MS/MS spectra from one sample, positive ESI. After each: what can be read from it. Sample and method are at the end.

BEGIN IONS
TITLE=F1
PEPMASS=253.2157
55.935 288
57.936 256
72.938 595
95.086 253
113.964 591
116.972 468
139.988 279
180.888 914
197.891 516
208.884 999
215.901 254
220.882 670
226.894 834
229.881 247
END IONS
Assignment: Tentative composition C16H29O2+. Some main peaks are unassigned, so the spectrum may be mixed. Observed at 13 s.

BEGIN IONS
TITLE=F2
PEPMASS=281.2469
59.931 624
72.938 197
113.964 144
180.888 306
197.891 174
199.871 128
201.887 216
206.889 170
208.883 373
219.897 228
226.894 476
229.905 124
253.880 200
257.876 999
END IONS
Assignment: Composition C18H33O2+; not identified further. A better scan would help confirm this. Some main peaks are unassigned, so the spectrum may be mixed. Observed at 13 s.

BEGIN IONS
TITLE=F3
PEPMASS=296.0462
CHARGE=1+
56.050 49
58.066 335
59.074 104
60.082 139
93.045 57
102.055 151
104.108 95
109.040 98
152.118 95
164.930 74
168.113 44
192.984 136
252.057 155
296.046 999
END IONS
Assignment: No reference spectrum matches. Candidate ion formulas, none certain: C8H15N3O5PS+ 0.11. Low-mass fragments fit 109.040 C5H5N2O+, 93.045 C5H5N2+, 60.082 C3H10N+, 58.066 C3H8N+, 56.050 C3H6N+. Observed at 29 s.

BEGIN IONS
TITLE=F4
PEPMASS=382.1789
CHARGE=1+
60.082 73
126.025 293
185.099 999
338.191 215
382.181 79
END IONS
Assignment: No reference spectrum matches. Candidate ion formulas, none certain: C18H28N3O4S+ 0.41. Neutral losses: CO2 to 338.191. Low-mass fragments fit 60.082 C3H10N+. Observed at 46 s.

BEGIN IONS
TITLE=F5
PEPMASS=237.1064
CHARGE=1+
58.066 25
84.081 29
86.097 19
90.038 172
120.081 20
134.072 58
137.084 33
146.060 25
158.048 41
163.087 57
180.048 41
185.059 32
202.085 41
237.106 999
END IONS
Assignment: Likely formula C12H16N2OS ([M+H]+, ion C12H17N2OS+). (p = 0.84). Observed at 130 s.
Candidates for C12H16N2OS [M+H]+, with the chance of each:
  4-(5,6-dihydro-4H-1,3-thiazin-2-ylamino)-3,5-dimethylphenol, Cc1cc(O)cc(C)c1NC1=NCCCS1 7%
  3-(5,6-dihydro-4H-1,3-thiazin-2-ylamino)-2,4-dimethylphenol, Cc1ccc(O)c(C)c1NC1=NCCCS1 4%
  something else 89%
Peak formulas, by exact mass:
  237.106 C12H17N2OS+ (precursor)
  180.048 C9H10NOS+ (loss of C3H7N)
  163.087 C9H11N2O+ (loss of C3H6S)
  146.060 C9H8NO+ (loss of C3H9NS)
  137.084 C8H11NO+•
  120.081 C8H10N+
  90.038 C3H8NS+
  86.097 C5H12N+
  84.081 C5H10N+
  58.066 C3H8N+

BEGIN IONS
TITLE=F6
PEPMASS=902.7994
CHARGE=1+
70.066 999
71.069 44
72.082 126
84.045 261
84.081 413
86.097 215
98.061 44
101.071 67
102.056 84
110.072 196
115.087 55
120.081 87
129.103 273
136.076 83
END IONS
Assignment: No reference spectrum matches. No confident formula. Low-mass fragments fit 120.081 C8H10N+, 115.087 C5H11N2O+, 110.072 C5H8N3+, 102.056 C4H8NO2+, 101.071 C4H9N2O+, 86.097 C5H12N+, 84.081 C5H10N+, 84.045 C4H6NO+, 72.082 C4H10N+, 70.066 C4H8N+. Often a marker: 110.072 (histidine immonium), 86.097 (leucine or isoleucine immonium), 84.081 (lysine or pipecolate immonium); isomers are possible. Observed at 135 s.

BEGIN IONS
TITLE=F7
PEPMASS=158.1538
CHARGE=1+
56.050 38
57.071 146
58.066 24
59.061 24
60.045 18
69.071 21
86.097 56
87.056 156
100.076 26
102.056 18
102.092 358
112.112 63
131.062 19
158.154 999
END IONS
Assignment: Likely formula C9H19NO ([M+H]+, ion C9H20NO+). (p = 0.74). Observed at 304 s.
Peak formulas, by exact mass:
  158.154 C9H20NO+ (precursor)
  112.112 C7H14N+ (loss of C2H6O)
  102.092 C5H12NO+ (loss of C4H8)
  100.076 C5H10NO+ (loss of C4H10)
  86.097 C5H12N+ (loss of C4H8O)
  69.071 C5H9+ (loss of C4H11NO)
  60.045 C2H6NO+ (loss of C7H14)
  58.066 C3H8N+
  57.071 C4H9+
  56.050 C3H6N+

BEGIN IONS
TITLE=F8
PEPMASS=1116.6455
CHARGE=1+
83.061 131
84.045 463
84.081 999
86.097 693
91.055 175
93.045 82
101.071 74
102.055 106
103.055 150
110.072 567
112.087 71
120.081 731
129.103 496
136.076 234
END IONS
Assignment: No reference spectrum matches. No confident formula. Low-mass fragments fit 120.081 C8H10N+, 112.087 C5H10N3+, 110.072 C5H8N3+, 103.055 C8H7+, 102.055 C4H8NO2+, 101.071 C4H9N2O+, 93.045 C5H5N2+, 91.055 C7H7+, 86.097 C5H12N+, 84.081 C5H10N+, 84.045 C4H6NO+, 83.061 C4H7N2+. Often a marker: 120.081 (phenylalanine immonium), 110.072 (histidine immonium), 91.055 (benzyl or tropylium); isomers are possible. Observed at 355 s.

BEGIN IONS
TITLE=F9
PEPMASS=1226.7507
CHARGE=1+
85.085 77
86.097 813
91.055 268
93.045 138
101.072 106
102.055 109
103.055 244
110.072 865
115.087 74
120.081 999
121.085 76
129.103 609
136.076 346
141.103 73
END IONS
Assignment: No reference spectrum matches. No confident formula. Low-mass fragments fit 120.081 C8H10N+, 115.087 C5H11N2O+, 110.072 C5H8N3+, 103.055 C8H7+, 102.055 C4H8NO2+, 101.072 C4H9N2O+, 93.045 C5H5N2+, 91.055 C7H7+, 86.097 C5H12N+. Often a marker: 120.081 (phenylalanine immonium), 110.072 (histidine immonium), 91.055 (benzyl or tropylium); isomers are possible. Observed at 356 s.

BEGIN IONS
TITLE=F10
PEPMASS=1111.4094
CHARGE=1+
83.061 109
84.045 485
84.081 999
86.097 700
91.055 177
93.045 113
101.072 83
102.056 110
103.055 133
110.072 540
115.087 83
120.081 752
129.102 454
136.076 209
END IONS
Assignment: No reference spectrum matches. No confident formula. Low-mass fragments fit 120.081 C8H10N+, 115.087 C5H11N2O+, 110.072 C5H8N3+, 103.055 C8H7+, 102.056 C4H8NO2+, 101.072 C4H9N2O+, 93.045 C5H5N2+, 91.055 C7H7+, 86.097 C5H12N+, 84.081 C5H10N+, 84.045 C4H6NO+, 83.061 C4H7N2+. Often a marker: 120.081 (phenylalanine immonium), 110.072 (histidine immonium), 91.055 (benzyl or tropylium); isomers are possible. Observed at 359 s.

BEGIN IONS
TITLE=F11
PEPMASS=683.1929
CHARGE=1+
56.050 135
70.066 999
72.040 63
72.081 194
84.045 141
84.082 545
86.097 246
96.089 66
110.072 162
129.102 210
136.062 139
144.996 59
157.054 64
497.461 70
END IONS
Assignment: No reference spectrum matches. No confident formula. Low-mass fragments fit 136.062 C5H6N5+, 110.072 C5H8N3+, 86.097 C5H12N+, 84.082 C5H10N+, 84.045 C4H6NO+, 72.081 C4H10N+, 70.066 C4H8N+, 56.050 C3H6N+. Often a marker: 110.072 (histidine immonium), 86.097 (leucine or isoleucine immonium), 84.082 (lysine or pipecolate immonium); isomers are possible. Observed at 364 s.

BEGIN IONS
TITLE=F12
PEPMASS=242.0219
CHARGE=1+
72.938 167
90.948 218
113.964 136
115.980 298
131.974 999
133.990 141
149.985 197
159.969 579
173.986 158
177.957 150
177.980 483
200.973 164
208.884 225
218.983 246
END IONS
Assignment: Likely inorganic or metal-containing ion. (p = 0.80). Observed at 378 s.

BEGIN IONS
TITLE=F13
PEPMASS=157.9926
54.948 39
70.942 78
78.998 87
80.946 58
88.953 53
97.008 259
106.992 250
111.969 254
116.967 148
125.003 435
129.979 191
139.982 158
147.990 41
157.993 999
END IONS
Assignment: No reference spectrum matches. No confident formula. Neutral losses: H2O to 139.982. Observed at 405 s.

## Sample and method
Source: Mus musculus
Mass spectrometer: Q Exactive Plus
Study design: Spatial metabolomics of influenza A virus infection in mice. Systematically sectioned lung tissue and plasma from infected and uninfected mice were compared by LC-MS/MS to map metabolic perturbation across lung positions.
Sample metadata: treatment: influenza A virus infection; extract: methanol-water then dichloromethane-methanol; material: lung tissue; latitude and longitude as deposited: 35.19 N, 97.44 W; method: C8 reverse phase, positive polarity, ddMS2, Q Exactive Plus; health: influenza
Dataset: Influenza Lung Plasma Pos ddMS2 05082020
